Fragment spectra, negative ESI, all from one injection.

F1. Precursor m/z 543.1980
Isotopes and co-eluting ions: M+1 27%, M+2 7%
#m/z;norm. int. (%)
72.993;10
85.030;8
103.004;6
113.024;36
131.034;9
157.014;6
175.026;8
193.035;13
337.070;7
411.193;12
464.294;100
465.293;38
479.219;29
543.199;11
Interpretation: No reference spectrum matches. Formula: undetermined. RT = 396 s Collision energy 15.

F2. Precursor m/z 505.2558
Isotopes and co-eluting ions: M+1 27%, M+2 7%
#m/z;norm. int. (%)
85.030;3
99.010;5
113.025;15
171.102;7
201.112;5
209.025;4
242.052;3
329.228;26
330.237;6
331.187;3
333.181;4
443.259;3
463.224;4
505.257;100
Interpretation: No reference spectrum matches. Candidate ion formulas, none certain: C26H37N2O8- (83% of fragment height). RT = 407 s Collision energy 15.

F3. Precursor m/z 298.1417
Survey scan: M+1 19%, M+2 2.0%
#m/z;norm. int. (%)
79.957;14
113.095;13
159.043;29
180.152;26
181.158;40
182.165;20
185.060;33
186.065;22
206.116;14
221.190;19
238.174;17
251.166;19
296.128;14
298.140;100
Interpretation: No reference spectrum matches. Candidate ion formulas, none certain: C13H20N3O5- (68% of fragment height). RT = 417 s Collision energy 15.

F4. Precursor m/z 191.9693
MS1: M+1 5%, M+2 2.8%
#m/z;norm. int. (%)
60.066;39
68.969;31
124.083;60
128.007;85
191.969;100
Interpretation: Ion formula probably C6H5ClNO2S-. What was isolated is the M+2 isotope of that ion. RT = 419 s Collision energy 15.

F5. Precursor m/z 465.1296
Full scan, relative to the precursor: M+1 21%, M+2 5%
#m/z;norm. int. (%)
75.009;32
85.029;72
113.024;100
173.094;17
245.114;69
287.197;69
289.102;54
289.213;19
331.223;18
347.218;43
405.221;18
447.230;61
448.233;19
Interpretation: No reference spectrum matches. Formula: undetermined. RT = 425 s Collision energy 15.

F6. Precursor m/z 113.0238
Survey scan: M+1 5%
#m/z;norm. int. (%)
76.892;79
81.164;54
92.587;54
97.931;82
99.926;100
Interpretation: Ion formula probably C5H5O3-. Much of the strong signal is not assigned to this ion. RT = 432 s Collision energy 15.

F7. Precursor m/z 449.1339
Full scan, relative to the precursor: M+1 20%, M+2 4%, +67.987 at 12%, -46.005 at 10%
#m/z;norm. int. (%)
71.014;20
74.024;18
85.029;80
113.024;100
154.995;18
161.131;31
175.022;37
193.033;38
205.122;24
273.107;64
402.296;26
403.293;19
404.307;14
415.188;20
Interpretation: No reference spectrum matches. Formula: undetermined. RT = 432 s Collision energy 15.

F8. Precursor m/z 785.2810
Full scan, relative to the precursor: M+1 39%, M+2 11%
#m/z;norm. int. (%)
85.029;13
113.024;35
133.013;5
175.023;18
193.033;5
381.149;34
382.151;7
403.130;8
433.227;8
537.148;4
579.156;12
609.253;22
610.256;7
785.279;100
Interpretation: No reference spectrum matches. Formula: undetermined. Losses from the precursor: C6H8O6 to 609.253. RT = 433 s Collision energy 15.

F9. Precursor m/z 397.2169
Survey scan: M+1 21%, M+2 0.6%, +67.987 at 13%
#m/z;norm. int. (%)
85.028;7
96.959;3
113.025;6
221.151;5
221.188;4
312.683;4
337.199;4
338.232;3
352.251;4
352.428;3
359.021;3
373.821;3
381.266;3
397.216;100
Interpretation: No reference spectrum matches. Candidate ion formulas, none certain: C20H33N2O4S- (39% of fragment height). RT = 460 s Collision energy 15.

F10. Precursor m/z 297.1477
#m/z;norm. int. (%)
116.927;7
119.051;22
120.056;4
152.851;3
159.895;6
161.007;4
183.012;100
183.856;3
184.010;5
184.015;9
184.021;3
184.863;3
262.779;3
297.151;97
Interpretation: Ion formula probably C19H21O3-. This scan alone may not settle the call. The spectrum may be mixed. RT = 563 s Collision energy 15.

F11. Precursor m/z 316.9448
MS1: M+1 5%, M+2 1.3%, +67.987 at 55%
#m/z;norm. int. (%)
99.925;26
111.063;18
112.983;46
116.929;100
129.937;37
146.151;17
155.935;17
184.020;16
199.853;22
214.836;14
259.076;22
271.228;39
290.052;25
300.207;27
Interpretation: Reads as inorganic or metal-containing ion. This scan alone may not settle the call. RT = 573 s Collision energy 15.

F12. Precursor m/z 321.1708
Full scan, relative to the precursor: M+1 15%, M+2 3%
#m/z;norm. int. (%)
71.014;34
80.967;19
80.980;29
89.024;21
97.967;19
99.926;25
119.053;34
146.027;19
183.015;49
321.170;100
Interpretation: Ion formula probably C18H25O5-. Much of the strong signal is not assigned to this ion. RT = 709 s Collision energy 15.

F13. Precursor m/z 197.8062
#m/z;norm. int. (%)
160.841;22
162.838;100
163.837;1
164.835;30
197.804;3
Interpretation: Reads as inorganic or metal-containing ion. RT = 813 s Collision energy 15.

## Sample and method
Instrument: Waters SYNAPT G2-S
